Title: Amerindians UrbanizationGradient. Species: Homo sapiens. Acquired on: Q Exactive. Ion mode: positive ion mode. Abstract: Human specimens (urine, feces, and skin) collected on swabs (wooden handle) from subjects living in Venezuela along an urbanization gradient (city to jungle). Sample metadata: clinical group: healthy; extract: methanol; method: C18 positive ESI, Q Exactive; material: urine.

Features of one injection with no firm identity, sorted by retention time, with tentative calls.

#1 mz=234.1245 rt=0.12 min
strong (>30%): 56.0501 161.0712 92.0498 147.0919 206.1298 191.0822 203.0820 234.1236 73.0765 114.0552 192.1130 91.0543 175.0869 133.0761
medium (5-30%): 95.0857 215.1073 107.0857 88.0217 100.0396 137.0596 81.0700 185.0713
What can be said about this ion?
Losses from the precursor: CO to 206.1298, CH5N to 203.0820, C2H2O to 192.1130. Best ion formula, uncertain: C12H16N3O2+.

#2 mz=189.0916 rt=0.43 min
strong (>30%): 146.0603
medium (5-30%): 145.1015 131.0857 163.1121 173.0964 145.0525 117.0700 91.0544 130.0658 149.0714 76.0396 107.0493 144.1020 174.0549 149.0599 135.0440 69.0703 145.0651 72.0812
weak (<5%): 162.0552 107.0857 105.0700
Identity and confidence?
Losses from the precursor: CO2 to 145.1015. Best ion formula, uncertain: C12H13O2+. Possibly formed in the source. Some main peaks are unassigned, so the spectrum may be mixed.

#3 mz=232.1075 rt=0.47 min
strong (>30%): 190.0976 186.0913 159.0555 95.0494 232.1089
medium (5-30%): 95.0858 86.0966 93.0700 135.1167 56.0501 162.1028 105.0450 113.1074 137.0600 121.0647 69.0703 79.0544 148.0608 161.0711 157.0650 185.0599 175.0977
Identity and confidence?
Losses from the precursor: C2H2O to 190.0976. Ion C12H14N3O2+, likely [M+H]+ of C12H13N3O2; structure open.
Possible structures for C12H13N3O2 [M+H]+ (probability): 4-Formylaminoantipyrine, Cc1c(NC=O)c(=O)n(-c2ccccc2)n1C 0.18; not listed 0.82

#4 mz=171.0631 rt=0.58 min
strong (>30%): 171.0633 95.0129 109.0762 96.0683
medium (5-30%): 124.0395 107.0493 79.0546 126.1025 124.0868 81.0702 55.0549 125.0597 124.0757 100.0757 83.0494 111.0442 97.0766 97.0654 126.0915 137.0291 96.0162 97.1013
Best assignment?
Best ion formula, uncertain: C6H12NaO4+. This spectrum alone may not be enough to confirm it.

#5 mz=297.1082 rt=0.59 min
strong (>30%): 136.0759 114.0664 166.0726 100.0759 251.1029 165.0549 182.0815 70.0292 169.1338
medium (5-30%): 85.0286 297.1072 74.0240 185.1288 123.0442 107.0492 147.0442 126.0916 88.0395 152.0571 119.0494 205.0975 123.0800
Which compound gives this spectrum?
Losses from the precursor: CH2O2 to 251.1029. [M+H]+ of C13H16N2O6; best candidate, uncertain: NC(CC(=O)NC(Cc1ccc(O)cc1)C(=O)O)C(=O)O. This scan alone may not settle the call.
Possible structures for C13H16N2O6 [M+H]+ (probability): NC(CC(=O)NC(Cc1ccc(O)cc1)C(=O)O)C(=O)O 0.53; Aspartyltyrosine, NC(CC(=O)O)C(=O)NC(Cc1ccc(O)cc1)C(=O)O 0.07; not listed 0.40

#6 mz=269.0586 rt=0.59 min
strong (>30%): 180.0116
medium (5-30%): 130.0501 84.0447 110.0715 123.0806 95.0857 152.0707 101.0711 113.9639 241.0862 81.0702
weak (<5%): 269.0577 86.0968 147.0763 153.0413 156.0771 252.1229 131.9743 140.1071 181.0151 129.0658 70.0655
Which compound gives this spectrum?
By mass alone: 130.0501 C5H8NO3+, 123.0806 C8H11O+, 84.0447 C4H6NO+. Tentative formulas, best first: C11H13N2O4S+ (score 0.67, explains 71%). If right, neutral C11H12N2O4S, [M+H]+.

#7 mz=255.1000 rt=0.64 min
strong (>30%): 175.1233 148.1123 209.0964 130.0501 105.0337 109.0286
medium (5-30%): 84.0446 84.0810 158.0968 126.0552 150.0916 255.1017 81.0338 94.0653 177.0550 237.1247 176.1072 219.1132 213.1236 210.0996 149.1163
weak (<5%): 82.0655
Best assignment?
By mass alone: 148.1123 C10H14N+, 109.0286 C6H5O2+, 84.0446 C4H6NO+. Often a marker: 84.0446 (glutamate or glutamine fragment); isomers are possible.

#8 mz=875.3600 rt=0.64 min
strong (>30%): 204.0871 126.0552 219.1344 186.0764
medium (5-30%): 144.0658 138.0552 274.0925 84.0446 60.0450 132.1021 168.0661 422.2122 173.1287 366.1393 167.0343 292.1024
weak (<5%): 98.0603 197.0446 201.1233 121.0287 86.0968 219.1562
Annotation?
Best ion formula, uncertain: C34H59N4O22+.

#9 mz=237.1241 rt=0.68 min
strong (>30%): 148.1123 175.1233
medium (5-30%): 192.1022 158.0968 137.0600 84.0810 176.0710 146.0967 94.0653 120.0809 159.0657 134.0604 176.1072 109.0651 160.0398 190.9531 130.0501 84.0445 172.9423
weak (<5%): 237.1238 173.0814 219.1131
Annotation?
Losses from the precursor: CH3NO to 192.1022. Composition C12H17N2O3+; not identified further.
Possible structures for C12H18N2O4 [M+H-H2O]+ (probability): pyrraline, NC(CCCCn1c(C=O)ccc1CO)C(=O)O 0.25; not listed 0.75

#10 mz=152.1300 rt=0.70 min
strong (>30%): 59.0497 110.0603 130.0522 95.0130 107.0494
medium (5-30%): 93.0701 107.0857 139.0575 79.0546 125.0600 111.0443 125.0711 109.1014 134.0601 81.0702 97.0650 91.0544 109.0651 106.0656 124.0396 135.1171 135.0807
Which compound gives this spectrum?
By mass alone: 107.0857 C8H11+, 93.0701 C7H9+, 79.0546 C6H7+.

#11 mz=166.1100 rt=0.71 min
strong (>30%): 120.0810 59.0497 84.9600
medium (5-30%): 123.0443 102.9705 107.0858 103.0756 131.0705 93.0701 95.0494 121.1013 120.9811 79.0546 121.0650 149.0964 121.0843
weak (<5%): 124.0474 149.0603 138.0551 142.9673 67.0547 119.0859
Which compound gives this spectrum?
By mass alone: 120.0810 C8H10N+, 107.0858 C8H11+, 93.0701 C7H9+. Often a marker: 120.0810 (phenylalanine immonium); isomers are possible.

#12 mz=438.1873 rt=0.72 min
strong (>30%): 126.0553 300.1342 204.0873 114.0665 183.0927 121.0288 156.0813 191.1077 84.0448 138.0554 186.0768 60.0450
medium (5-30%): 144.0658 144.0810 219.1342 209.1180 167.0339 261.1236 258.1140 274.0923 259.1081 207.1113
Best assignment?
Ion C20H28N3O8+, likely [M+H]+ of C20H27N3O8; structure open. This scan alone may not settle the call.

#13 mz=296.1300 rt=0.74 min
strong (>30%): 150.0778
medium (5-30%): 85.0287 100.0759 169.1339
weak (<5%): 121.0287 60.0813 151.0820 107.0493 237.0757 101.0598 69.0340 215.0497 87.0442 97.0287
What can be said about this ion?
By mass alone: 100.0759 C5H10NO+, 85.0287 C4H5O2+. Often a marker: 85.0287 (the acylcarnitine marker); isomers are possible.

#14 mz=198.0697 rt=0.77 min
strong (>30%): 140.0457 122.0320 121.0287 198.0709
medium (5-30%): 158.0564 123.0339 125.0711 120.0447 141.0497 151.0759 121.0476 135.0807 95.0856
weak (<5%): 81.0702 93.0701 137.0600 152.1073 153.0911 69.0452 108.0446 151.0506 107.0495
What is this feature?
Composition C7H9N4O3+; not identified further. The selected precursor is its M+1 isotope peak.

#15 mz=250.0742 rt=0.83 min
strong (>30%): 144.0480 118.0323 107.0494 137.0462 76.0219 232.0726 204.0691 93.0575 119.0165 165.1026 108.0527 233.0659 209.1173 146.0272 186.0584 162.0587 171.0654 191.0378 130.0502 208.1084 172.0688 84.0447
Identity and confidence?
Losses from the precursor: CH2O2 to 204.0691, CH2O2 + H2O to 186.0584, C5H8O4 to 118.0323. Ion C9H16NO5S+, likely [M+H]+ of C9H15NO5S; structure open. Likely class: Carboxylic acids and derivatives.

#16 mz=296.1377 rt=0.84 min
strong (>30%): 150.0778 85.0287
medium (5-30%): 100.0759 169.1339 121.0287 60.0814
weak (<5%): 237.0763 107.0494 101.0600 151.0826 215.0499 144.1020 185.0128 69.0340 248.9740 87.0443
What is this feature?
By mass alone: 169.1339 C9H17N2O+, 100.0759 C5H10NO+, 85.0287 C4H5O2+. Often a marker: 85.0287 (the acylcarnitine marker); isomers are possible.

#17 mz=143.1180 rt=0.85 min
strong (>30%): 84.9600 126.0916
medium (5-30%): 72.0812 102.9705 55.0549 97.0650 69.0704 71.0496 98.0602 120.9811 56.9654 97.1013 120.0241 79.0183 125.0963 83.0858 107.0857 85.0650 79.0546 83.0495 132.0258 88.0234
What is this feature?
Losses from the precursor: NH3 to 126.0916, C2H7N to 98.0602. Composition C7H15N2O+; not identified further.

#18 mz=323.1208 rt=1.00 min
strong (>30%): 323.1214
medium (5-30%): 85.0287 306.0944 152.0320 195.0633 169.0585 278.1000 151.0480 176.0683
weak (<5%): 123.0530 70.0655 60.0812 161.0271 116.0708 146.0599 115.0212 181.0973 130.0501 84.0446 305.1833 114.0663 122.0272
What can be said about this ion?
Losses from the precursor: NH3 to 306.0944, CH3NO to 278.1000. Ion C13H20N2NaO6+, likely [M+Na]+ of C13H20N2O6; structure open. Likely class: Carboxylic acids and derivatives. This scan alone may not settle the call.

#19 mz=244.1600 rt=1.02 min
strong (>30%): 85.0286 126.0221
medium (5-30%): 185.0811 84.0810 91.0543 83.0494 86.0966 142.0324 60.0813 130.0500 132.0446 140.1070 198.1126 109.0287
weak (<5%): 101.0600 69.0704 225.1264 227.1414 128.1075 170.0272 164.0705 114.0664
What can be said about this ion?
By mass alone: 60.0813 C3H10N+.

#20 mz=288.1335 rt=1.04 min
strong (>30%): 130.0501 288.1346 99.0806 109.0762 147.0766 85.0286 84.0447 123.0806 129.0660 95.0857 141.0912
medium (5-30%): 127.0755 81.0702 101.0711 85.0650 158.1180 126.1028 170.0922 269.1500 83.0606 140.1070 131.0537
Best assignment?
Best ion formula, uncertain: C15H18N3O3+.

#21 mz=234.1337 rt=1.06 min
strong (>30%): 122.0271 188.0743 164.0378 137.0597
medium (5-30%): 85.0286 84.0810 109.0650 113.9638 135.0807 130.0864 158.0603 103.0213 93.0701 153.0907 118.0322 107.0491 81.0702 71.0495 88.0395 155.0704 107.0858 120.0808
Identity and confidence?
Composition C10H20NO5+; not identified further. This scan alone may not settle the call.

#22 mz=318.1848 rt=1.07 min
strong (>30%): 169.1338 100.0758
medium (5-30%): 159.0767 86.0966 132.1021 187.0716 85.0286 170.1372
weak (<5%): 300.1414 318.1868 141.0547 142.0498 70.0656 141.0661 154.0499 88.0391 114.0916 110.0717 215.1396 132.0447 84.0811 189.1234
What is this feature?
By mass alone: 169.1338 C9H17N2O+, 159.0767 C6H11N2O3+, 100.0758 C5H10NO+. Tentative formulas, best first: C14H28N3O3S+ (score 0.32, explains 87%).
